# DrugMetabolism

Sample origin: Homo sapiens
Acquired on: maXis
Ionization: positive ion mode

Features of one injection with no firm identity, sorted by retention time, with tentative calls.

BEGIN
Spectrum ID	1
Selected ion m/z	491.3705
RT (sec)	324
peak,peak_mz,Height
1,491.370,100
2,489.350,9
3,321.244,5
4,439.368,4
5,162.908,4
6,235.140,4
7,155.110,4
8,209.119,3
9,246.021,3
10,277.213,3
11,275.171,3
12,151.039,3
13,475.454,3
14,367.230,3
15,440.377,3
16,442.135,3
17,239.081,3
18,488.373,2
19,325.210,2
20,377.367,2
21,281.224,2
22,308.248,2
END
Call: Ion formula probably C30H51O5+. A better scan would help confirm this.

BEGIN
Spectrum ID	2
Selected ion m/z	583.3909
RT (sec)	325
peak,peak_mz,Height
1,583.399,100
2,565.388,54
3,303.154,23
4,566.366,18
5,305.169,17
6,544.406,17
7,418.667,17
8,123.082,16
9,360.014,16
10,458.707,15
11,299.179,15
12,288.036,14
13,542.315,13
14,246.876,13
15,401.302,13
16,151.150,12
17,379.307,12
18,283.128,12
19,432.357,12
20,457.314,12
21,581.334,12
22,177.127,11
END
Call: Ion formula probably C34H56NaO6+. Another ion of the same compound would help confirm this.

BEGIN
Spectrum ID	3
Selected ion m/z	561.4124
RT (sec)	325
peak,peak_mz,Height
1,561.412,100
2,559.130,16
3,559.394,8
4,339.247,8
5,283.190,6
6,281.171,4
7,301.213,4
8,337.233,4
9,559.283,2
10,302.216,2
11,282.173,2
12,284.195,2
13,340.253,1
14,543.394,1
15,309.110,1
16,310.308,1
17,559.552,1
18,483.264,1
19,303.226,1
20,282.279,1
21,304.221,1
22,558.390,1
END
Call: Ion formula probably C32H58NaO6+. A better scan would help confirm this.

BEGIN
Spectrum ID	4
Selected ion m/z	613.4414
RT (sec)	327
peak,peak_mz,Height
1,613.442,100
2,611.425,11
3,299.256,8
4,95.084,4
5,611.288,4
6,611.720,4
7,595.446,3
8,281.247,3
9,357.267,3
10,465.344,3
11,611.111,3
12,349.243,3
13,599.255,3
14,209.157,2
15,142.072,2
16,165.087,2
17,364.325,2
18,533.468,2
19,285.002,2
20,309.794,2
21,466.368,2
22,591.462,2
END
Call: Ion formula probably C36H62NaO6+. Another ion of the same compound would help confirm this.

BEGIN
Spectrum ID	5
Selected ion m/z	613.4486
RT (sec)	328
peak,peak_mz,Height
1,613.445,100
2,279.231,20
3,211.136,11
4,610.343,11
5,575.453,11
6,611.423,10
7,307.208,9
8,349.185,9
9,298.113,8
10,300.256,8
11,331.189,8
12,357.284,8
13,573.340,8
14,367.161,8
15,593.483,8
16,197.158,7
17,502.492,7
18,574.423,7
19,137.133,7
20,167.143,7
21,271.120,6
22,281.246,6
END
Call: Ion formula probably C36H62NaO6+. Another ion of the same compound would help confirm this.

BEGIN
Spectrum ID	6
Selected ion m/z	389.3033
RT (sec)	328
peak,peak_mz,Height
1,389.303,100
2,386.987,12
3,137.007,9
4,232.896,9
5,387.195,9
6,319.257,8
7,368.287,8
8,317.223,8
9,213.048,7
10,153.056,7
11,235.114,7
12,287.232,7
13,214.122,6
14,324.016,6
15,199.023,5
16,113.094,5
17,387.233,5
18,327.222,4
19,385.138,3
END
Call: Ion formula probably C23H42NaO3+. Another ion of the same compound would help confirm this.

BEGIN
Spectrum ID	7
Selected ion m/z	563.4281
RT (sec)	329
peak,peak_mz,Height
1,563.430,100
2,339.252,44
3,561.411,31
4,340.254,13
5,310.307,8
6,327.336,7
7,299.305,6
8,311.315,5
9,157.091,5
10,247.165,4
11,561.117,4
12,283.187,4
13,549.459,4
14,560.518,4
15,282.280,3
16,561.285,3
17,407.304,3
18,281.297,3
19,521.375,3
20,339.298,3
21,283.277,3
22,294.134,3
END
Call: Ion formula probably C32H60NaO6+. A better scan would help confirm this.

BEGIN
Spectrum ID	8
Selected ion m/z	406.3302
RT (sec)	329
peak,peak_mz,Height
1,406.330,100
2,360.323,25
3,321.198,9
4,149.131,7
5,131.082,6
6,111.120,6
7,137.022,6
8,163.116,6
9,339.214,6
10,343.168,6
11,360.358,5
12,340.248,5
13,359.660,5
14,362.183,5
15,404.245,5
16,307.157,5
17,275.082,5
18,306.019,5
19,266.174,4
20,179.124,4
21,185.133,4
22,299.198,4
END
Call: Ion formula probably C25H44NO3+.
